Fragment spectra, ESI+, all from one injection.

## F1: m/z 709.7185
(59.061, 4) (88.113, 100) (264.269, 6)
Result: Candidate ion formulas, none certain: C45H93N2O3+ (76% of fragment height). If right, neutral C45H92N2O3, [M+H]+. Under C45H93N2O3+: peaks explained: 88.113 C5H14N+, 59.061 C2H7N2+. Retention time: 7.8 min. CE 40.

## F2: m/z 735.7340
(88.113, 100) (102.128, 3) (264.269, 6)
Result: By mass alone: 88.113 C5H14N+. Candidate ion formulas, none certain: C47H95N2O3+ (67% of fragment height). Retention time: 7.8 min. CE 40.

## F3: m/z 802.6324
(57.071, 30)[C4H9+] (67.055, 24)[C5H7+] (69.071, 23)[C5H9+] (71.086, 19)[C5H11+] (81.071, 24)[C6H9+]
(83.086, 15)[C6H11+] (85.102, 10)[C6H13+] (86.097, 10)[C5H12N+] (93.071, 8)[C7H9+] (95.086, 25)[C7H11+]
(97.102, 11)[C7H13+] (109.102, 10)[C8H13+] (184.074, 33)[C5H15NO4P+] (661.614, 100)
Result: The ion is C45H89NO8P+. Likely class: Glycerophospholipids. Confidence 1.00. Retention time: 7.8 min. CE 40.

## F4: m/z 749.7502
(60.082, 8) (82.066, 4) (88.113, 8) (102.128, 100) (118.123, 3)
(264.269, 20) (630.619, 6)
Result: Candidate ion formulas, none certain: C48H97N2O3+ (67% of fragment height). If right, neutral C48H96N2O3, [M+H]+. Under C48H97N2O3+: fragment formulas: 102.128 C6H16N+, 88.113 C5H14N+, 60.082 C3H10N+. Retention time: 7.8 min. CE 40.

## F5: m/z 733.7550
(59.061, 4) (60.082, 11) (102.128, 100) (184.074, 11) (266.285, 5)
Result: Candidate ion formulas, none certain: C48H97N2O2+ (70% of fragment height). If right, neutral C48H96N2O2, [M+H]+. Under C48H97N2O2+: assigned ions: 102.128 C6H16N+, 60.082 C3H10N+, 59.061 C2H7N2+. Retention time: 7.8 min. CE 40.

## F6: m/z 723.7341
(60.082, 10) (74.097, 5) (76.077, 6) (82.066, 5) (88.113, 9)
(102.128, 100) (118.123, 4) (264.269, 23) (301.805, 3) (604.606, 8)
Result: Candidate ion formulas, none certain: C46H95N2O3+ (69% of fragment height). If right, neutral C46H94N2O3, [M+H]+. Under C46H95N2O3+: peaks explained: 118.123 C6H16NO+, 102.128 C6H16N+, 88.113 C5H14N+, 82.066 C5H8N+, 76.077 C3H10NO+, 74.097 C4H12N+, 60.082 C3H10N+. Retention time: 7.8 min. CE 40.

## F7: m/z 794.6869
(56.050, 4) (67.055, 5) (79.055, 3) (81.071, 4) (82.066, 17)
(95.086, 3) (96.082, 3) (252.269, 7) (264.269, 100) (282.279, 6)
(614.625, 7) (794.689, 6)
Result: The ion is C48H92NO7+. Retention time: 7.8 min. CE 40.

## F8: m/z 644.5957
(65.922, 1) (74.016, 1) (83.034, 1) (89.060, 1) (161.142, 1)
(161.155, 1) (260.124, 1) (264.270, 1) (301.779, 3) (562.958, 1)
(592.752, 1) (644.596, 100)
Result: The ion is C40H79NNaO3+. Another ion of the same compound would help confirm this. Retention time: 7.9 min. CE 40.

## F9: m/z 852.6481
(67.055, 33)[C5H7+] (69.071, 14)[C5H9+] (71.086, 28)[C5H11+] (79.055, 24)[C6H7+] (81.071, 29)[C6H9+]
(85.102, 14)[C6H13+] (86.097, 25)[C5H12N+] (91.055, 38)[C7H7+] (93.071, 17)[C7H9+] (95.086, 27)[C7H11+]
(105.070, 17)[C8H9+] (119.086, 14)[C9H11+] (425.400, 53) (711.630, 100)
Result: The ion is C49H91NO8P+. Confidence 0.97. Retention time: 7.9 min. CE 40.

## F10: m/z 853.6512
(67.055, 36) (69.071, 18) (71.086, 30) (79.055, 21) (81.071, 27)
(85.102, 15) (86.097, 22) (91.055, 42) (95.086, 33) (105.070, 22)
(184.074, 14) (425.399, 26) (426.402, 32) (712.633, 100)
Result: The ion is C49H91NO8P+. What was isolated is the M+1 isotope of that ion. Confidence 0.96. Retention time: 7.9 min. CE 40.

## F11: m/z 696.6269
(59.061, 2) (60.082, 2)[C3H10N+] (74.097, 5)[C4H12N+] (81.071, 2)[C6H9+] (88.113, 6)[C5H14N+]
(102.129, 6)[C6H16N+] (122.034, 1) (265.272, 2) (279.137, 2) (301.776, 2)
(636.105, 2) (696.628, 100)[C44H83NNaO3+ (precursor)]
Result: Tentatively the lipid Cer 44:3;O2 (C44H83NO3, [M+Na]+). Another ion of the same compound would help confirm this. Confidence 0.57. Retention time: 7.9 min. CE 40.

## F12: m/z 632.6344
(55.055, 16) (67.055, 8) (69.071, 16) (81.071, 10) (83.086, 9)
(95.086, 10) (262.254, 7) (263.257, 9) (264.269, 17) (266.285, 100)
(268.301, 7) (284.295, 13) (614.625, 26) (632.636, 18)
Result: The ion is C42H82NO2+. Retention time: 7.9 min. CE 40.

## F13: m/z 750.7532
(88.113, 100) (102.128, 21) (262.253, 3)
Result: By mass alone: 102.128 C6H16N+, 88.113 C5H14N+. Candidate ion formulas, none certain: C49H100NOS+ (74% of fragment height). The spectrum may be mixed. Retention time: 7.9 min. CE 40.

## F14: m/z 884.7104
(71.074, 3) (86.097, 32)[C5H12N+] (98.985, 4) (125.000, 21)[C2H6O4P+] (184.074, 100)[C5H15NO4P+]
Result: Tentative composition C51H99NO8P+. Likely class: Glycerophospholipids. Confidence 0.88. Retention time: 7.9 min. CE 40.

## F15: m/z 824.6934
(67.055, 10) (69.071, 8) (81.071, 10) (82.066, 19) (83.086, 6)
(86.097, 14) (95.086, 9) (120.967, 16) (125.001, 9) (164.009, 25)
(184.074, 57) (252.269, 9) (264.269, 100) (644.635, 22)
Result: Precursor loses C6H12O6 to 644.635. By mass alone: 95.086 C7H11+, 86.097 C5H12N+, 83.086 C6H11+, 82.066 C5H8N+, 81.071 C6H9+, 69.071 C5H9+, 67.055 C5H7+. Retention time: 7.9 min. CE 40.

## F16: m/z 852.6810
(67.055, 11)[C5H7+] (69.071, 13)[C5H9+] (71.074, 18) (71.086, 47)[C5H11+] (85.102, 28)[C6H13+]
(86.097, 100)[C5H12N+] (88.113, 11)[C5H14N+] (95.086, 12)[C7H11+] (146.982, 53)[C2H5NaO4P+] (184.074, 24)
(647.636, 13) (711.622, 13) (793.610, 50) (852.685, 38)[C48H96NNaO7P+ (precursor)]
Result: Tentatively the lipid PC O-40:1 (C48H96NO7P, [M+Na]+). Confidence 0.57. Retention time: 7.9 min. CE 40.

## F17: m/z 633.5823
(55.055, 44)[C4H7+] (57.071, 79)[C4H9+] (67.055, 77)[C5H7+] (69.071, 48)[C5H9+] (71.086, 45)[C5H11+]
(79.055, 47)[C6H7+] (81.071, 90)[C6H9+] (93.070, 51)[C7H9+] (95.086, 69)[C7H11+] (266.284, 100)
(267.288, 71) (317.284, 52) (391.321, 70) (615.637, 44)
Result: Tentative composition C41H77O4+. Confidence 0.69. Retention time: 7.9 min. CE 40.

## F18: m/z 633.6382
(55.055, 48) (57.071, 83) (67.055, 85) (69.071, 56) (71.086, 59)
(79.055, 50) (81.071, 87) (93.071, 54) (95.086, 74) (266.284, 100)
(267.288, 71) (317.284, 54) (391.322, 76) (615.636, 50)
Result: The ion is C42H82NO2+. What was isolated is the M+1 isotope of that ion. Confidence 0.97. The spectrum may be mixed. Retention time: 7.9 min. CE 40.

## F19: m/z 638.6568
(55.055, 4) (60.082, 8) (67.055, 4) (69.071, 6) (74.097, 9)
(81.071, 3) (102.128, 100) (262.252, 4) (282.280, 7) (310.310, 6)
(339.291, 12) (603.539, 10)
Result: By mass alone: 102.128 C6H16N+, 74.097 C4H12N+, 69.071 C5H9+, 60.082 C3H10N+. Candidate ion formulas, none certain: C40H84N3O2+ (76% of fragment height). Retention time: 8.0 min. CE 40.

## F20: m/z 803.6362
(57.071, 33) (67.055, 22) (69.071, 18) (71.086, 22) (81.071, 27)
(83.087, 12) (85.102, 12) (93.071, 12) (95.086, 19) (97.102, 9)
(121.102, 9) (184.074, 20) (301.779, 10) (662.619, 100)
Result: The ion is C45H89NO8P+. What was isolated is the M+1 isotope of that ion. Confidence 0.98. Retention time: 8.0 min. CE 40.

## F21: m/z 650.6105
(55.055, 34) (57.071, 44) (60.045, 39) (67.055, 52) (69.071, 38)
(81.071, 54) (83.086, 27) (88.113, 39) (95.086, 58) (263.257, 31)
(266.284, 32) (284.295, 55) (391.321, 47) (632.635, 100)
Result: By mass alone: 95.086 C7H11+, 88.113 C5H14N+, 83.086 C6H11+, 81.071 C6H9+, 69.071 C5H9+, 67.055 C5H7+, 60.045 C2H6NO+, 55.055 C4H7+. Retention time: 8.0 min. CE 40.

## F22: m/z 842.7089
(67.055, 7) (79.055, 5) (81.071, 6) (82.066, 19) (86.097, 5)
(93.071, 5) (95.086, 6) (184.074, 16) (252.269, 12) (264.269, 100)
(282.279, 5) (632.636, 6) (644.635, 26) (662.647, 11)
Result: The ion is C49H96NO9+. Retention time: 8.0 min. CE 40.

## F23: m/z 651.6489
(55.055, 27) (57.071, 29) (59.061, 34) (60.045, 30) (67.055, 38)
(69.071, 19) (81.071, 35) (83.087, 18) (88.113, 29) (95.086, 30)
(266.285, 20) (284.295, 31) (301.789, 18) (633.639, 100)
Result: Tentative composition C42H84NO3+. What was isolated is the M+1 isotope of that ion. Confidence 0.85. The spectrum may be mixed. Retention time: 8.0 min. CE 40.

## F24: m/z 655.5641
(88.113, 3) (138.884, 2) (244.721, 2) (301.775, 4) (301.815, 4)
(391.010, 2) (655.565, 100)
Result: Likely inorganic or metal-containing ion. Confidence 0.65. Retention time: 8.0 min. CE 40.

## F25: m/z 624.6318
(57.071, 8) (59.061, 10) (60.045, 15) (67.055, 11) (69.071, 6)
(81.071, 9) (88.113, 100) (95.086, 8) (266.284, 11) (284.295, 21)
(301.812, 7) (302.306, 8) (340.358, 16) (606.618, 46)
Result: By mass alone: 95.086 C7H11+, 88.113 C5H14N+, 81.071 C6H9+, 69.071 C5H9+, 67.055 C5H7+, 57.071 C4H9+. Retention time: 8.0 min. CE 40.

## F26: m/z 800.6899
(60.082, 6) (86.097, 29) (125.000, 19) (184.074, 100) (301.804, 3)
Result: By mass alone: 86.097 C5H12N+, 60.082 C3H10N+. Retention time: 8.0 min. CE 40.

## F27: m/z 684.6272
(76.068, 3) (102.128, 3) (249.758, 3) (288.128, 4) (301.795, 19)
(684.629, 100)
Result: The ion is C43H83NNaO3+. Another ion of the same compound would help confirm this. Retention time: 8.1 min. CE 40.

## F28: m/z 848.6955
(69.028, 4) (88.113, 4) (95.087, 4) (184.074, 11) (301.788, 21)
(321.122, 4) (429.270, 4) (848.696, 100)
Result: By mass alone: 95.087 C7H11+, 88.113 C5H14N+. Retention time: 8.1 min. CE 40.

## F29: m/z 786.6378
(55.055, 24)[C4H7+] (57.071, 17)[C4H9+] (67.055, 21)[C5H7+] (69.071, 29)[C5H9+] (81.071, 25)[C6H9+]
(83.086, 18)[C6H11+] (93.071, 12)[C7H9+] (95.086, 19)[C7H11+] (97.102, 14)[C7H13+] (184.074, 30)[C5H15NO4P+]
(339.289, 10) (392.293, 27)[C24H40O4+•] (395.353, 100) (423.384, 26)
Result: The ion is C45H89NO7P+. Likely class: Glycerophospholipids. Confidence 0.97. Retention time: 8.1 min. CE 40.

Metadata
Organism or sample type: Homo sapiens; Rickettsia parkeri
Mass spectrometer: Thermo Q Exactive HF hybrid Orbitrap
Strain: A549
Material: A549 cells
Time: 4 days
Treatment: Rickettsia parkeri infection
Dataset: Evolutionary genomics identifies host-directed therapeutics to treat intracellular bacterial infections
